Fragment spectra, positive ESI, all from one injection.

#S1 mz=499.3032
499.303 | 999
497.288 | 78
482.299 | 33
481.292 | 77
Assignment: Ion formula probably C28H44NaO6+. RT 4.9 min.

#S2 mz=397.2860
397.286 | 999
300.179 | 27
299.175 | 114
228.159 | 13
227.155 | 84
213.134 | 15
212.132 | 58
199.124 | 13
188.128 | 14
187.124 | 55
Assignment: Ion formula probably C25H37N2O2+. RT 5.6 min.
Annotated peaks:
m/z 187.124 C12H15N2+
m/z 199.124 C13H15N2+
m/z 212.132 C14H16N2+•
m/z 227.155 C15H19N2+
m/z 299.175 C18H23N2O2+
m/z 397.286 C25H37N2O2+ (precursor)

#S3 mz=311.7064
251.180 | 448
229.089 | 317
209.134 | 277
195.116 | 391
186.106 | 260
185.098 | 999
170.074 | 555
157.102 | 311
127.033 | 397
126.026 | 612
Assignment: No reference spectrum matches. No formula scored well. RT 6.5 min.

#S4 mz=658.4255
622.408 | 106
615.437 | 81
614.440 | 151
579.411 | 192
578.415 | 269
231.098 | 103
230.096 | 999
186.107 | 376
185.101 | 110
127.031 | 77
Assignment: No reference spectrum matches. No formula scored well. Mass differences fit 2 H2O to 622.408, CO2 to 614.440. RT 6.5 min.

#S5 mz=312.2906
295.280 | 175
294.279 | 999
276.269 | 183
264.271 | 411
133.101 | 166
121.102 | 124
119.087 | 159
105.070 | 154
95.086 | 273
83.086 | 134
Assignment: A weak lead: SPB 19:2;O2, C19H37NO2, [M+H]+. RT 6.6 min.
Annotated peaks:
m/z 83.086 C6H11+
m/z 95.086 C7H11+
m/z 105.070 C8H9+
m/z 119.087 C9H11+
m/z 121.102 C9H13+
m/z 133.101 C10H13+
m/z 264.271 C18H34N+
m/z 276.269 C19H34N+
m/z 294.279 C19H36NO+

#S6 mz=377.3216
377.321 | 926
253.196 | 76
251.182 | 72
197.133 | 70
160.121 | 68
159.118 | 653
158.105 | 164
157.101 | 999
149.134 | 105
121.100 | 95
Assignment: Ion formula probably C28H41+. RT 6.9 min.
Annotated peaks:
m/z 149.134 C11H17+
m/z 157.101 C12H13+
m/z 159.118 C12H15+
m/z 197.133 C15H17+
m/z 251.182 C19H23+
m/z 253.196 C19H25+
m/z 377.321 C28H41+ (precursor)

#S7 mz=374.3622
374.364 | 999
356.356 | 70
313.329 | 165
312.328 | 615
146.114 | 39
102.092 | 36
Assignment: [M+H]+ of C22H47NO3; probably 2-[hexadecyl-[2-(2-hydroxyethoxy)ethyl]amino]ethanol, CCCCCCCCCCCCCCCCN(CCO)CCOCCO or a near isomer. RT 7.1 min.
Candidates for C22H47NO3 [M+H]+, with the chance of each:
2-[hexadecyl-[2-(2-hydroxyethoxy)ethyl]amino]ethanol, CCCCCCCCCCCCCCCCN(CCO)CCOCCO: 0.72
none of these: 0.28
Annotated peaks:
m/z 102.092 C5H12NO+
m/z 312.328 C20H42NO+
m/z 356.356 C22H46NO2+
m/z 374.364 C22H48NO3+ (precursor)

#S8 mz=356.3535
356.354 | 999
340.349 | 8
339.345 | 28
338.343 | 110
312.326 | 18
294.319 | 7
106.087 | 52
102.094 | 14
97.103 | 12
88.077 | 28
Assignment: [M+H]+ of C22H45NO2; a weak lead is n-oleyldiethanolamine, CCCCCCCCC=CCCCCCCCCN(CCO)CCO or something close to it. RT 7.2 min.
Candidates, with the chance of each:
n-oleyldiethanolamine, CCCCCCCCC=CCCCCCCCCN(CCO)CCO as [M+H]+: 0.54
16-cyclohexylhexadecanoic acid, O=C(O)CCCCCCCCCCCCCCCC1CCCCC1 as [M+NH4]+: 0.08
none of these: 0.38
Annotated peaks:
m/z 88.077 C4H10NO+
m/z 106.087 C4H12NO2+
m/z 294.319 C20H40N+
m/z 312.326 C20H42NO+
m/z 338.343 C22H44NO+
m/z 356.354 C22H46NO2+ (precursor)

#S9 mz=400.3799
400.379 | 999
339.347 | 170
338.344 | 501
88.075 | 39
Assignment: [M+H]+ of C24H49NO3; probably CCCCCCCCC=CCCCCCCCCN(CCO)CCOCCO or a near isomer. RT 7.3 min.
Candidates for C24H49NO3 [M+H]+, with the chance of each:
CCCCCCCCC=CCCCCCCCCN(CCO)CCOCCO: 0.70
none of these: 0.30
Annotated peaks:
m/z 88.075 C4H10NO+
m/z 338.344 C22H44NO+
m/z 400.379 C24H50NO3+ (precursor)

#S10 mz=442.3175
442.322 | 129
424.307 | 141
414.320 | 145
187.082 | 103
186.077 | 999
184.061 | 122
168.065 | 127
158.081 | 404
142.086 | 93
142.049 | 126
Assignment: Ion formula probably C24H44NO6+. RT 7.4 min.
Annotated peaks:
m/z 142.086 C7H12NO2+
m/z 158.081 C7H12NO3+
m/z 184.061 C8H10NO4+
m/z 186.077 C8H12NO4+
m/z 424.307 C24H42NO5+
m/z 442.322 C24H44NO6+ (precursor)

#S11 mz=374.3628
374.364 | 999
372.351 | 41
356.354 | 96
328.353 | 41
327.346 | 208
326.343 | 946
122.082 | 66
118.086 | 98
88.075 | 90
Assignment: [M+H]+ of C22H47NO3; a weak lead is N,N-bis(2-hydroxyethyl)octadecan-1-amine oxide, CCCCCCCCCCCCCCCCCC[N+]([O-])(CCO)CCO or something close to it. RT 7.7 min.
Candidates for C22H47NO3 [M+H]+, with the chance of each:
N,N-bis(2-hydroxyethyl)octadecan-1-amine oxide, CCCCCCCCCCCCCCCCCC[N+]([O-])(CCO)CCO: 0.65
none of these: 0.35
Annotated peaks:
m/z 122.082 C4H12NO3+
m/z 326.343 C21H44NO+
m/z 356.354 C22H46NO2+
m/z 374.364 C22H48NO3+ (precursor)

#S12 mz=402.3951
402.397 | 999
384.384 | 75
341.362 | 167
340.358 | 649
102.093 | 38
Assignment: [M+H]+ of C24H51NO3; a weak lead is 2-[2-(2-hydroxyethoxy)ethyl-octadecylamino]ethanol, CCCCCCCCCCCCCCCCCCN(CCO)CCOCCO or something close to it. Likely class: Organonitrogen compounds. RT 7.7 min.
Candidates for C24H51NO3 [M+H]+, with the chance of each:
2-[2-(2-hydroxyethoxy)ethyl-octadecylamino]ethanol, CCCCCCCCCCCCCCCCCCN(CCO)CCOCCO: 0.70
none of these: 0.30
Annotated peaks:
m/z 102.093 C5H12NO+
m/z 340.358 C22H46NO+
m/z 384.384 C24H50NO2+
m/z 402.397 C24H52NO3+ (precursor)

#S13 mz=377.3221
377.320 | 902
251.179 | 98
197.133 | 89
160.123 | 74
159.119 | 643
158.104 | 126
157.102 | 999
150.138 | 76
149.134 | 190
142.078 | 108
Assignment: Ion formula probably C28H41+. RT 8.3 min.
Annotated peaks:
m/z 142.078 C11H10+•
m/z 149.134 C11H17+
m/z 157.102 C12H13+
m/z 159.119 C12H15+
m/z 197.133 C15H17+
m/z 377.320 C28H41+ (precursor)

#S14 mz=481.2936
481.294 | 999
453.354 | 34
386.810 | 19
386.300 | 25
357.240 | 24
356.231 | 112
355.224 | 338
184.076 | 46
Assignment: Ion formula probably C28H42NaO5+. A better scan would help confirm this. RT 8.4 min.

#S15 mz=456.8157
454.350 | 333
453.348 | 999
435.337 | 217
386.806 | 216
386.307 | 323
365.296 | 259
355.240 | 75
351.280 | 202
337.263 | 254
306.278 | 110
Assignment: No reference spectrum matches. No formula scored well. RT 8.5 min.

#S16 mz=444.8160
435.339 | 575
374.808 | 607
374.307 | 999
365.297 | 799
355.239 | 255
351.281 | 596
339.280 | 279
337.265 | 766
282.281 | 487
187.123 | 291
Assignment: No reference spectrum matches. No formula scored well. RT 8.8 min.

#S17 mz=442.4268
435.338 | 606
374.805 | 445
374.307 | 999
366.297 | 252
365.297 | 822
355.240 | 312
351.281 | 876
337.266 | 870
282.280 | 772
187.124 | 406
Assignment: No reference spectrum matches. No formula scored well. RT 8.8 min.

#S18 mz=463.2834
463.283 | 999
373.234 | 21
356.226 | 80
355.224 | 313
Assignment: Ion formula probably C28H40NaO4+. A better scan would help confirm this. RT 9.0 min.

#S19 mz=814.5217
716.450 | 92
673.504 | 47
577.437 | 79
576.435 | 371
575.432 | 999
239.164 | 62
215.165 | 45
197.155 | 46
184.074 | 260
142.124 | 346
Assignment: Ion formula probably C43H77NO11P+. A better scan would help confirm this. RT 9.1 min.
Annotated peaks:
m/z 142.124 C8H16NO+
m/z 184.074 C5H15NO4P+
m/z 197.155 C12H21O2+
m/z 215.165 C12H23O3+
m/z 575.432 C35H59O6+
m/z 716.450 C37H67NO10P+

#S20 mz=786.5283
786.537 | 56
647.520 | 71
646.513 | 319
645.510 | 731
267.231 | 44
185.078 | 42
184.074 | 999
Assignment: Ion formula probably C42H77NO10P+. Likely class: Glycerophospholipids. RT 9.1 min.
Annotated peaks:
m/z 184.074 C5H15NO4P+
m/z 645.510 C40H69O6+
m/z 647.520 C40H72O4P+
m/z 786.537 C42H77NO10P+ (precursor)

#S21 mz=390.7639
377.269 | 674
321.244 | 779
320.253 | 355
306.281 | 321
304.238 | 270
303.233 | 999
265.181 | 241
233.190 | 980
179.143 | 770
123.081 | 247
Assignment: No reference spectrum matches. No formula scored well. RT 9.2 min.

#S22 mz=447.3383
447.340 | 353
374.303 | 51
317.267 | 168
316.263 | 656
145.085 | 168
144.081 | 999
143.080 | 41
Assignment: Ion C30H43N2O+, likely [M+H]+ of C30H42N2O; structure open. Likely class: Indoles and derivatives. RT 9.4 min.
Annotated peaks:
m/z 144.081 C10H10N+
m/z 316.263 C21H34NO+
m/z 447.340 C30H43N2O+ (precursor)

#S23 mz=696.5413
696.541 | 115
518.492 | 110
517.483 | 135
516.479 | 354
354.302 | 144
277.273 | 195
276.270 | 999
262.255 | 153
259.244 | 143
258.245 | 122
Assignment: A weak lead: HexCer 34:3;O2, C40H73NO8, [M+H]+. RT 9.9 min.
Annotated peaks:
m/z 258.245 C15H32NO2+
m/z 259.244 C19H31+
m/z 262.255 C18H32N+
m/z 276.270 C19H34N+
m/z 354.302 C21H40NO3+
m/z 516.479 C34H62NO2+
m/z 696.541 C40H74NO8+ (precursor)

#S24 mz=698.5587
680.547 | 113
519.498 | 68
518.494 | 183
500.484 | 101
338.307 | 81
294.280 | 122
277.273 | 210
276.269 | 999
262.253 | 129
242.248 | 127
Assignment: Likely the lipid HexCer 34:2;O2 (C40H75NO8, [M+H]+). RT 10.1 min.
Annotated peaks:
m/z 242.248 C15H32NO+
m/z 262.253 C18H32N+
m/z 276.269 C19H34N+
m/z 294.280 C19H36NO+
m/z 338.307 C21H40NO2+
m/z 500.484 C34H62NO+
m/z 518.494 C34H64NO2+
m/z 680.547 C40H74NO7+

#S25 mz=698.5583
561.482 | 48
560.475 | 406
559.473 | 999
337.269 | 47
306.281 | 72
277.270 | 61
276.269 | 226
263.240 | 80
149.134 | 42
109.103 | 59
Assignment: Ion formula probably C40H76NO8+. A better scan would help confirm this. Some main peaks are unassigned, so the spectrum may be mixed. RT 10.1 min.

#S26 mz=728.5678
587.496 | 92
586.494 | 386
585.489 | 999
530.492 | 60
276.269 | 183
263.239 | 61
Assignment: Likely the lipid HexCer 35:2;O3 (C41H77NO9, [M+H]+). RT 10.3 min.
Annotated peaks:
m/z 263.239 C18H31O+
m/z 276.269 C19H34N+
m/z 585.489 C38H65O4+

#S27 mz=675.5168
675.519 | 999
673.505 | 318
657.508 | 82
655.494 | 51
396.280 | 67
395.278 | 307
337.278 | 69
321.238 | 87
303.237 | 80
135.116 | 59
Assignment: Ion formula probably C39H72NaO7+. A better scan would help confirm this. RT 10.3 min.

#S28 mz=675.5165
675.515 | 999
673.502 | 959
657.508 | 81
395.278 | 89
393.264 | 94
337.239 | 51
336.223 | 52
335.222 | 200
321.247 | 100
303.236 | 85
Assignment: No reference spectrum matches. Candidate ion formulas, none certain: C36H71N2O9+, score 0.85. Top candidate: [M+H]+ of C36H70N2O9. If C36H71N2O9+: assigned ions: 657.508 C36H69N2O8+, 395.278 C18H39N2O7+, 393.264 C18H37N2O7+, 337.239 C20H33O4+, 335.222 C20H31O4+. RT 10.4 min.

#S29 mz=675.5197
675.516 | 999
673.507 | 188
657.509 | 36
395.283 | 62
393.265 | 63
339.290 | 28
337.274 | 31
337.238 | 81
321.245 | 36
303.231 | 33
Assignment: Ion formula probably C39H72NaO7+. A better scan would help confirm this. RT 10.4 min.
Annotated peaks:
m/z 303.231 C18H32NaO2+
m/z 321.245 C20H33O3+
m/z 395.283 C23H39O5+
m/z 657.509 C39H70NaO6+
m/z 675.516 C39H72NaO7+ (precursor)

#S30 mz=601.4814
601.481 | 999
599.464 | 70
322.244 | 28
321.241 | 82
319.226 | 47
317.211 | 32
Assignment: Ion formula probably C36H66NaO5+. RT 10.6 min.
Candidates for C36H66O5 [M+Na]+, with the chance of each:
CCCCCCC(CC=CCCCCCCCC(=O)O)OC(CC=CCCCCCCCC(=O)O)CCCCCC: 0.12
none of these: 0.88
Annotated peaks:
m/z 317.211 C18H30NaO3+
m/z 319.226 C18H32NaO3+
m/z 321.241 C18H34NaO3+
m/z 601.481 C36H66NaO5+ (precursor)

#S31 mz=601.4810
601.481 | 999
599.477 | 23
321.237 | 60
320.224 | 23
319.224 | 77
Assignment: Ion formula probably C36H66NaO5+. A better scan would help confirm this. RT 10.6 min.

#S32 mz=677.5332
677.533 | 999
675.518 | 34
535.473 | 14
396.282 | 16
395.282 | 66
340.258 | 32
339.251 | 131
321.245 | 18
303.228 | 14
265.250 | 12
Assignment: Ion formula probably C39H74NaO7+. RT 10.7 min.
Annotated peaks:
m/z 321.245 C20H33O3+
m/z 339.251 C18H36NaO4+
m/z 395.282 C23H39O5+
m/z 677.533 C39H74NaO7+ (precursor)

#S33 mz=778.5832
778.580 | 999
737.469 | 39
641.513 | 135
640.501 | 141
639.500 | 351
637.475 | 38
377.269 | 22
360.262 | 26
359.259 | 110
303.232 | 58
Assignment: Likely the lipid HexCer 37:2;O3 (C43H81NO9, [M+Na]+). Another ion of the same compound would help confirm this. RT 10.7 min.
Annotated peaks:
m/z 639.500 C41H67O5+
m/z 641.513 C39H70NaO5+
m/z 778.580 C43H81NNaO9+ (precursor)

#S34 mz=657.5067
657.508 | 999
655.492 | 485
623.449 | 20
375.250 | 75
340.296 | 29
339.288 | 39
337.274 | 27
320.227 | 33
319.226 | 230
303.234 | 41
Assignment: Composition C39H70NaO6+; not identified further. RT 10.7 min.

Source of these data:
Source given for the study: food metagenome
Acquired on: maXis
Study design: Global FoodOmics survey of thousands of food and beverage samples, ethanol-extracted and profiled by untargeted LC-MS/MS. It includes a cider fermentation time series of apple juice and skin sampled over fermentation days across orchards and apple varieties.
Material: food
Method: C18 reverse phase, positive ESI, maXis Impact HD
Extract: ethanol-water
Title: GFOP - Food - Plate1-26;28
MassIVE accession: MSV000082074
